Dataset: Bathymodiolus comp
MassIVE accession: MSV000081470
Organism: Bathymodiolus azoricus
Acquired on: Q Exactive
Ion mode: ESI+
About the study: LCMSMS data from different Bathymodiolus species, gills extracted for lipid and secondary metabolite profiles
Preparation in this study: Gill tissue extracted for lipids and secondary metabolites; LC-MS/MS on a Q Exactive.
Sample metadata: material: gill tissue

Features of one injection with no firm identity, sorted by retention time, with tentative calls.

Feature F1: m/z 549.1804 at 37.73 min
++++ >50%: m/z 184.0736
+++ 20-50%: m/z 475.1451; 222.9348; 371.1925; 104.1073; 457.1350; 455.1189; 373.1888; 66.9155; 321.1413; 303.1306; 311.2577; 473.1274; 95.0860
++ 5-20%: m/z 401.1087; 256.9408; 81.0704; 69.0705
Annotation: By mass alone: 104.1073 C5H14NO+, 95.0860 C7H11+, 81.0704 C6H9+, 69.0705 C5H9+. Commonly read as 104.1073 (choline), though other structures fit.

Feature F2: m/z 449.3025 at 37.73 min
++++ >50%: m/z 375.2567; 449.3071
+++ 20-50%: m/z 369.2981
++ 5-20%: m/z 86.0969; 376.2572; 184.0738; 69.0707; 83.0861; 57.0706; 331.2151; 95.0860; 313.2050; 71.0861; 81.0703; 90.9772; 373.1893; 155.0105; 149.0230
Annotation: By mass alone: 95.0860 C7H11+, 86.0969 C5H12N+, 83.0861 C6H11+, 81.0703 C6H9+, 71.0861 C5H11+, 69.0707 C5H9+, 57.0706 C4H9+.

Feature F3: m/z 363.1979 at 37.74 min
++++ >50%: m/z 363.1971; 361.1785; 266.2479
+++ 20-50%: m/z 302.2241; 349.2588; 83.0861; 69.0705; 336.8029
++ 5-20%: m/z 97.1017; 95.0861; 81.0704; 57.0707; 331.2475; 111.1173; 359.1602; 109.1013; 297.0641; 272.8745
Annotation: By mass alone: 111.1173 C8H15+, 109.1013 C8H13+, 97.1017 C7H13+, 95.0861 C7H11+, 83.0861 C6H11+, 81.0704 C6H9+, 69.0705 C5H9+, 57.0707 C4H9+.

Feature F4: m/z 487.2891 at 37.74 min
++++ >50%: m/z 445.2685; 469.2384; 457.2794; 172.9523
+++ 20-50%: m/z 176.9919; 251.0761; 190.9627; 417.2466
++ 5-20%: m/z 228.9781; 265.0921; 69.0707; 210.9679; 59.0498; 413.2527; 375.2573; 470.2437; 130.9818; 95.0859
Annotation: Precursor loses CH2O to 457.2794. By mass alone: 95.0859 C7H11+, 69.0707 C5H9+, 59.0498 C3H7O+.

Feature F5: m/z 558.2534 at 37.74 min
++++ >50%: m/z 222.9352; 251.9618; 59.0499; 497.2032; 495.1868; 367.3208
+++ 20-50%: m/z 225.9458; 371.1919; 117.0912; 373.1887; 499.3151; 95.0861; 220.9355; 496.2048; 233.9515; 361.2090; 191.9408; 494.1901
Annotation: By mass alone: 117.0912 C6H13O2+, 95.0861 C7H11+, 59.0499 C3H7O+.

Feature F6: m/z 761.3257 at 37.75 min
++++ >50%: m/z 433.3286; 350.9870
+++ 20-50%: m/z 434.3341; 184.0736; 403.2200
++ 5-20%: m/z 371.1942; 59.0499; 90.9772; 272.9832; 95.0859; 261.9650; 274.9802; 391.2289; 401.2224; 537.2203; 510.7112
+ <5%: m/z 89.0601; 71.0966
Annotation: By mass alone: 95.0859 C7H11+, 59.0499 C3H7O+.

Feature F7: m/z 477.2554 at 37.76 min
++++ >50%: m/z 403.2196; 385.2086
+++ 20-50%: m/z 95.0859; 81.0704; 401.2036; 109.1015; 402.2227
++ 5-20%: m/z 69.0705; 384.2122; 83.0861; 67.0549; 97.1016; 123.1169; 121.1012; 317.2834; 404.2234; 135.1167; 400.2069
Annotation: By mass alone: 135.1167 C10H15+, 123.1169 C9H15+, 121.1012 C9H13+, 109.1015 C8H13+, 97.1016 C7H13+, 95.0859 C7H11+, 83.0861 C6H11+, 81.0704 C6H9+, 69.0705 C5H9+, 67.0549 C5H7+.

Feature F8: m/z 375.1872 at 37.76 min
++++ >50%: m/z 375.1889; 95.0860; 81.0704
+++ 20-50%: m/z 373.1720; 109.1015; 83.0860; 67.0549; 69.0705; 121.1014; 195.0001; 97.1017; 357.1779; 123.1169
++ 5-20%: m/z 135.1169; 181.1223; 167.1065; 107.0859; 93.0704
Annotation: Precursor loses H2O to 357.1779. Formula candidates: C15H27N4O7+ 0.60; C14H31O11+ 0.25; C21H25F2N2O2+ 0.10. If right, neutral C15H26N4O7, [M+H]+. Assuming C15H27N4O7+: fragments: 357.1779 C15H25N4O6+, 181.1223 C11H17O2+, 167.1065 C10H15O2+, 135.1169 C10H15+, 123.1169 C9H15+, 121.1014 C9H13+, 109.1015 C8H13+, 107.0859 C8H11+, 97.1017 C7H13+, 95.0860 C7H11+, 93.0704 C7H9+, 83.0860 C6H11+, 81.0704 C6H9+, 69.0705 C5H9+, 67.0549 C5H7+.

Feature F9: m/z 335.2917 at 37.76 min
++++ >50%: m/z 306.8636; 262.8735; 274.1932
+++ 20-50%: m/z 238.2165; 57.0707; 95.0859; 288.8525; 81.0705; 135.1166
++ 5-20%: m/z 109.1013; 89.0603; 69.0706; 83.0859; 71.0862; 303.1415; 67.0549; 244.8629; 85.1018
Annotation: By mass alone: 135.1166 C10H15+, 109.1013 C8H13+, 95.0859 C7H11+, 89.0603 C4H9O2+, 85.1018 C6H13+, 83.0859 C6H11+, 81.0705 C6H9+, 71.0862 C5H11+, 69.0706 C5H9+, 67.0549 C5H7+. Commonly read as 89.0603 (polyethylene glycol unit), though other structures fit.

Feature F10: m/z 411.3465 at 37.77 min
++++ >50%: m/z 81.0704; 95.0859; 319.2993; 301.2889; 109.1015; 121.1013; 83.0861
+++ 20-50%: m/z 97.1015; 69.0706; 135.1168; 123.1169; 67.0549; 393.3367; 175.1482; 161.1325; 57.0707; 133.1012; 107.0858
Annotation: Ion C25H47O4+, likely [M+H]+ of C25H46O4; structure open. Likely class: Glycerolipids.
Peak assignments: 393.3367 C25H45O3+ (loss of H2O); 319.2993 C22H39O+ (loss of C3H8O3); 301.2889 C22H37+; 175.1482 C13H19+; 161.1325 C12H17+; 135.1168 C10H15+; 133.1012 C10H13+; 123.1169 C9H15+; 121.1013 C9H13+; 109.1015 C8H13+; 107.0858 C8H11+; 97.1015 C7H13+; 95.0859 C7H11+; 83.0861 C6H11+; 81.0704 C6H9+; 69.0706 C5H9+; 67.0549 C5H7+; 57.0707 C4H9+

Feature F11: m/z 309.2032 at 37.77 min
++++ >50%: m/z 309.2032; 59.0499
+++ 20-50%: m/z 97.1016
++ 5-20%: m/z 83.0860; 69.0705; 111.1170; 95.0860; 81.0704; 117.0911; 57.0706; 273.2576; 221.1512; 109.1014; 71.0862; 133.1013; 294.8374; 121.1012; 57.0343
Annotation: Tentative composition C16H30NaO4+.
Candidates for C16H30O4 [M+Na]+, with the chance of each: 3-butanoyloxydodecanoic acid, CCCCCCCCCC(CC(=O)O)OC(=O)CCC: 0.20; not listed: 0.80
Peak assignments: 309.2032 precursor; 221.1512 C12H22NaO2+ (loss of C4H8O2); 133.1013 C10H13+; 121.1012 C9H13+; 117.0911 C6H13O2+; 111.1170 C8H15+; 109.1014 C8H13+; 97.1016 C7H13+; 95.0860 C7H11+; 83.0860 C6H11+; 81.0704 C6H9+; 71.0862 C5H11+; 69.0705 C5H9+; 59.0499 C3H7O+; 57.0706 C4H9+; 57.0343 C3H5O+

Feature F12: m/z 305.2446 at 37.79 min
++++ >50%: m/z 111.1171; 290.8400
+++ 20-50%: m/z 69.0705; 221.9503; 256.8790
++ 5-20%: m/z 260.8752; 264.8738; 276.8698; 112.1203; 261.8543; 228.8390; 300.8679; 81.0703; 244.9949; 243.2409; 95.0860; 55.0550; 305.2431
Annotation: By mass alone: 111.1171 C8H15+, 95.0860 C7H11+, 81.0703 C6H9+, 69.0705 C5H9+, 55.0550 C4H7+.

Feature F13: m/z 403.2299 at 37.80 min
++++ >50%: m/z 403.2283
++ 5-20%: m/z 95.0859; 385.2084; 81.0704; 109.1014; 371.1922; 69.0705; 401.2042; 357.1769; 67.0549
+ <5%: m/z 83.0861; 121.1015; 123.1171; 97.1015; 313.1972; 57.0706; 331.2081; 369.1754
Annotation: By mass alone: 123.1171 C9H15+, 121.1015 C9H13+, 109.1014 C8H13+, 97.1015 C7H13+, 95.0859 C7H11+, 83.0861 C6H11+, 81.0704 C6H9+, 69.0705 C5H9+, 67.0549 C5H7+, 57.0706 C4H9+.

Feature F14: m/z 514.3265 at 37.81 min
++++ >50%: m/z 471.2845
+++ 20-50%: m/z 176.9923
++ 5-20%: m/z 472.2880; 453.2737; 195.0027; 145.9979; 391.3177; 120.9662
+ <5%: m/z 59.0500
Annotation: Tentatively the lipid LPE O-20:2 (C25H50NO6P, [M+Na]+).
Peak assignments: 471.2845 C23H45NaO6P+ (loss of C2H5N); 453.2737 C23H43NaO5P+ (loss of C2H7NO); 391.3177 C23H44NaO3+; 195.0027 C3H9NaO6P+; 176.9923 C3H7NaO5P+; 145.9979 C2H6NNaO3P+

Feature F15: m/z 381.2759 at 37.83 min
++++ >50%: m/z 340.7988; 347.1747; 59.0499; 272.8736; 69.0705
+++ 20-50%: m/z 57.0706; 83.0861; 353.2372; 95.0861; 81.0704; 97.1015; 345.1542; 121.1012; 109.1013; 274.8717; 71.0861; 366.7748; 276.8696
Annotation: Tentative composition C24H38NaO2+. Another ion of the same compound would help confirm this.
Peak assignments: 121.1012 C9H13+; 109.1013 C8H13+; 97.1015 C7H13+; 95.0861 C7H11+; 83.0861 C6H11+; 81.0704 C6H9+; 71.0861 C5H11+; 69.0705 C5H9+; 59.0499 C3H7O+; 57.0706 C4H9+

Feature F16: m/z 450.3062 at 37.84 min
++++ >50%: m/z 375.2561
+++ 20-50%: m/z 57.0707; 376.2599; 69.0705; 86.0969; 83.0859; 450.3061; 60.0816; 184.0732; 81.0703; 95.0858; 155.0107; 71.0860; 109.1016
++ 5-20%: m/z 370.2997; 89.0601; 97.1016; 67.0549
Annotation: By mass alone: 109.1016 C8H13+, 97.1016 C7H13+, 95.0858 C7H11+, 89.0601 C4H9O2+, 86.0969 C5H12N+, 83.0859 C6H11+, 81.0703 C6H9+, 71.0860 C5H11+, 69.0705 C5H9+, 67.0549 C5H7+, 60.0816 C3H10N+, 57.0707 C4H9+. Commonly read as 89.0601 (polyethylene glycol unit), though other structures fit.

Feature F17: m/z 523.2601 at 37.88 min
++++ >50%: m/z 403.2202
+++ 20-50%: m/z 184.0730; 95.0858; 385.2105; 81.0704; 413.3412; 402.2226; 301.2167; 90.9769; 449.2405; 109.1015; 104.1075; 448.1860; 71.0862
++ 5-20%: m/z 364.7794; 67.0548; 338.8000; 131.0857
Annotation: By mass alone: 131.0857 C10H11+, 109.1015 C8H13+, 104.1075 C5H14NO+, 95.0858 C7H11+, 81.0704 C6H9+, 71.0862 C5H11+, 67.0548 C5H7+. Commonly read as 104.1075 (choline), though other structures fit.

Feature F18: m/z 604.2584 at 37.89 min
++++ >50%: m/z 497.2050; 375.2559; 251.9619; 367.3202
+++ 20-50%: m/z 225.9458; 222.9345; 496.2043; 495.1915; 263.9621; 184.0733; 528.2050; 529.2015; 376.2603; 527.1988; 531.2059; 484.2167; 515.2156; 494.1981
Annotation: Unassigned.

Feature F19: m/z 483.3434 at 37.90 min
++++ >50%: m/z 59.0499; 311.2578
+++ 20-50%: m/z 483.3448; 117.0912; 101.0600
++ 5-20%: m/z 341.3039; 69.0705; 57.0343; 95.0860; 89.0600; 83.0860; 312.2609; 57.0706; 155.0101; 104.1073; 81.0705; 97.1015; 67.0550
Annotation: Tentative composition C26H47N2O6+. The call may need more than this one scan.
Candidates for C26H43NO6 [M+NH4]+, with the chance of each: glycohyocholic acid, CC(CCC(=O)NCC(=O)O)C1CCC2C3C(O)C(O)C4CC(O)CCC4(C)C3CCC12C: 0.07; CC(CCC(=O)NCC(=O)O)C1CCC2C3(O)CCC4CC(O)CCC4(C)C3CC(O)C12C: 0.03; glycocholic acid, CC(CCC(=O)NCC(=O)O)C1CCC2C3C(O)CC4CC(O)CCC4(C)C3CC(O)C12C: 0.03; not listed: 0.87
Peak assignments: 483.3448 precursor; 311.2578 C19H35O3+; 155.0101 C5H3N2O4+; 117.0912 C6H13O2+; 104.1073 C5H14NO+; 101.0600 C5H9O2+; 97.1015 C7H13+; 95.0860 C7H11+; 83.0860 C6H11+; 81.0705 C6H9+; 69.0705 C5H9+; 67.0550 C5H7+; 59.0499 C3H7O+; 57.0706 C4H9+; 57.0343 C3H5O+

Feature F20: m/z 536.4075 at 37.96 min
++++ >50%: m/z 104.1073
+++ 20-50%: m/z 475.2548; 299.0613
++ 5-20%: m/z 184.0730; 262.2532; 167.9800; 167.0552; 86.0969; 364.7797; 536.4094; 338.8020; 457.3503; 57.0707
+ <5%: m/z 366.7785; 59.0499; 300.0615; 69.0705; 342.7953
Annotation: Probably LPC O-20:1, C28H58NO6P, as [M+H]+.
Peak assignments: 536.4094 precursor; 262.2532 C18H32N+; 184.0730 C5H15NO4P+; 104.1073 C5H14NO+; 86.0969 C5H12N+; 59.0499 C3H7O+; 57.0707 C4H9+

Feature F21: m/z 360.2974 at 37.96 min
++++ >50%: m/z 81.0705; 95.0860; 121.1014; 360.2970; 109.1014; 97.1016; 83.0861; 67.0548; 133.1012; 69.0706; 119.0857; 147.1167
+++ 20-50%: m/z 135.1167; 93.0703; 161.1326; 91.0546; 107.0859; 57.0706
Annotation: Tentative composition C24H39O2+. The selected precursor is its M+1 isotope peak.

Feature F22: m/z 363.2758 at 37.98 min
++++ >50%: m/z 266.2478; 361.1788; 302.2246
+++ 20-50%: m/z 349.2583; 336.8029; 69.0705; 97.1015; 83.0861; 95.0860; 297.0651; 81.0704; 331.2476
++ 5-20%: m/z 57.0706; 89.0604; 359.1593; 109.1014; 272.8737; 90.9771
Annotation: By mass alone: 109.1014 C8H13+, 97.1015 C7H13+, 95.0860 C7H11+, 89.0604 C4H9O2+, 83.0861 C6H11+, 81.0704 C6H9+, 69.0705 C5H9+, 57.0706 C4H9+. Commonly read as 89.0604 (polyethylene glycol unit), though other structures fit.

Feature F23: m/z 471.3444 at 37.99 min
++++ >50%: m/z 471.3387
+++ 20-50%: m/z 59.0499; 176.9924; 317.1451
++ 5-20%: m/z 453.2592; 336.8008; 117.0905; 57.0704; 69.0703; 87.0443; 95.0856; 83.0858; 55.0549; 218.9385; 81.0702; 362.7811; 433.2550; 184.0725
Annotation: By mass alone: 95.0856 C7H11+, 87.0443 C4H7O2+, 83.0858 C6H11+, 81.0702 C6H9+, 69.0703 C5H9+, 59.0499 C3H7O+, 57.0704 C4H9+, 55.0549 C4H7+.

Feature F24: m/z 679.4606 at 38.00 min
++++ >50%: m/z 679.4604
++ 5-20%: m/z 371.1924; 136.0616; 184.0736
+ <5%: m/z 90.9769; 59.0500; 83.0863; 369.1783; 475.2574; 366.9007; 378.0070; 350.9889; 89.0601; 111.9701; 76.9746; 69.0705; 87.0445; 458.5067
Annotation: By mass alone: 89.0601 C4H9O2+, 87.0445 C4H7O2+, 83.0863 C6H11+, 69.0705 C5H9+, 59.0500 C3H7O+.

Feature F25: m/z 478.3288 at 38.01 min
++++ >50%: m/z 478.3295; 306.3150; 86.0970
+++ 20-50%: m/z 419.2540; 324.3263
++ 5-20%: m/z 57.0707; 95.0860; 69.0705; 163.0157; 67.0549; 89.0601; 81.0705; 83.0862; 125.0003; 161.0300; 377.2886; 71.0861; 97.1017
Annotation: Tentatively the lipid LPE O-19:2 (C24H48NO6P, [M+H]+).
Peak assignments: 478.3295 precursor; 324.3263 C21H42NO+; 306.3150 C21H40N+; 163.0157 C5H8O4P+; 125.0003 C2H6O4P+; 97.1017 C7H13+; 95.0860 C7H11+; 86.0970 C5H12N+; 83.0862 C6H11+; 81.0705 C6H9+; 71.0861 C5H11+; 69.0705 C5H9+; 67.0549 C5H7+; 57.0707 C4H9+
